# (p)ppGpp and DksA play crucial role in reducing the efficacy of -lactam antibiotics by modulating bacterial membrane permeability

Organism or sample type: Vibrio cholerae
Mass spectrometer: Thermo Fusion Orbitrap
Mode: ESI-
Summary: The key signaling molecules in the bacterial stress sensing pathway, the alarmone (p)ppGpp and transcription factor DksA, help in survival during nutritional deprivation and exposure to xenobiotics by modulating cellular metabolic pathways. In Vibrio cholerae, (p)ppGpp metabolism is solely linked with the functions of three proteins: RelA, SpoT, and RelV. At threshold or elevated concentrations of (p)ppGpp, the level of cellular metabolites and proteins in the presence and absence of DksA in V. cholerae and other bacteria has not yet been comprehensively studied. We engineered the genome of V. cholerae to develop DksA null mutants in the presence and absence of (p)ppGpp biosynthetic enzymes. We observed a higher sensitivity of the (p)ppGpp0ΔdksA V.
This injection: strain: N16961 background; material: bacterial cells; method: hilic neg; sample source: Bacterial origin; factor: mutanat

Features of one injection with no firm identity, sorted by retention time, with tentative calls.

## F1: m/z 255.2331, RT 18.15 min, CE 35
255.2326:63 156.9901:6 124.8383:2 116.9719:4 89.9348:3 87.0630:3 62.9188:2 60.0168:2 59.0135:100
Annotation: The ion is C16H31O2-. This scan alone may not settle the call.
Possible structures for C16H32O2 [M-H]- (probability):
  Tetradecyl acetate, CCCCCCCCCCCCCCOC(C)=O (20%)
  tetradecan-2-yl acetate, CCCCCCCCCCCCC(C)OC(C)=O (3%)
  not listed (77%)
Peak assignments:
  255.2326: precursor
  59.0135: C2H3O2-

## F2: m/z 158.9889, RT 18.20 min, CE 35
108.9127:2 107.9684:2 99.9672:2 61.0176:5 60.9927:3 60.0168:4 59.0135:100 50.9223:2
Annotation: Candidate ion formulas, none certain: C3H8ClO3S-, score 0.15. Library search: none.

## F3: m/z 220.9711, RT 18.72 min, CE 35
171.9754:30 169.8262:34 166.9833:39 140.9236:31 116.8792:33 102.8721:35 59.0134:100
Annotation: Reads as inorganic or metal-containing ion.

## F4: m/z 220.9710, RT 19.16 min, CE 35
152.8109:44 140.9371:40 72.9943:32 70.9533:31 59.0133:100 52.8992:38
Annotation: Reads as inorganic or metal-containing ion.

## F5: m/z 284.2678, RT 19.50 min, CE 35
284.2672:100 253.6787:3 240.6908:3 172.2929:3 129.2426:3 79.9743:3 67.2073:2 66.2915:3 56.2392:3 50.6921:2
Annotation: The ion is C18H35O2-. The selected precursor is its M+1 isotope peak.

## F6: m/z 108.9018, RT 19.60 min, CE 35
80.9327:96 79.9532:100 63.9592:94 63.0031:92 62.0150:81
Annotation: Reads as inorganic or metal-containing ion.

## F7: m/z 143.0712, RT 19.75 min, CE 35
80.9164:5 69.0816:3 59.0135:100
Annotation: Likely formula C7H12O3 ([M-H]-, ion C7H11O3-). The spectrum may be mixed.
Peak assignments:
  59.0135: C2H3O2- loss of C5H8O

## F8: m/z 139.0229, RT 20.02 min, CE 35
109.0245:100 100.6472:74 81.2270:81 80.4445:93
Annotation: Best ion formula, uncertain: C6H4NO3-. The selected precursor is its M+1 isotope peak.

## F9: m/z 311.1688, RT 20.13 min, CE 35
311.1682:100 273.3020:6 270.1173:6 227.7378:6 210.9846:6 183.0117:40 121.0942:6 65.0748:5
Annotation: Best ion formula, uncertain: C17H27O3S-.
Possible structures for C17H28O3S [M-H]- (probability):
  C11-LAS, CCCCCCC(CCCC)c1ccc(S(=O)(=O)O)cc1 (23%)
  4-undecan-3-ylbenzenesulfonic acid, CCCCCCCCC(CC)c1ccc(S(=O)(=O)O)cc1 (6%)
  4-undecylbenzenesulfonic acid, CCCCCCCCCCCc1ccc(S(=O)(=O)O)cc1 (4%)
  not listed (67%)
Peak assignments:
  311.1682: precursor
  183.0117: C8H7O3S-

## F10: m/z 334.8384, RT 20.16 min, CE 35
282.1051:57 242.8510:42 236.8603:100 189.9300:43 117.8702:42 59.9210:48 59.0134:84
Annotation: Reads as inorganic or metal-containing ion.

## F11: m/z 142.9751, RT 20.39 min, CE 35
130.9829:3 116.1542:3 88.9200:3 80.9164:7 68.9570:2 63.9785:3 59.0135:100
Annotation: Best ion formula, uncertain: C2H4ClO5-. Another ion of the same compound would help confirm this. The spectrum may be mixed.

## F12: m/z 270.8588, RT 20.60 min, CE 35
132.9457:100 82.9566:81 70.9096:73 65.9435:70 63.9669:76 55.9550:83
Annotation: Reads as inorganic or metal-containing ion.

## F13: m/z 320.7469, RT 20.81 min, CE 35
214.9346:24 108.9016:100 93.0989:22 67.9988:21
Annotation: Reads as inorganic or metal-containing ion.

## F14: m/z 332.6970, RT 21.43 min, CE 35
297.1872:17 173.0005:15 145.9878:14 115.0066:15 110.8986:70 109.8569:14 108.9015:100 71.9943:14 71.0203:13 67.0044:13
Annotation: Reads as inorganic or metal-containing ion. This scan alone may not settle the call.

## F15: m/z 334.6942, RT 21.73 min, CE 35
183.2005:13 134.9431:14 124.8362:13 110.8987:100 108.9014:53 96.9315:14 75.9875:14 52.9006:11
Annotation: Reads as inorganic or metal-containing ion.
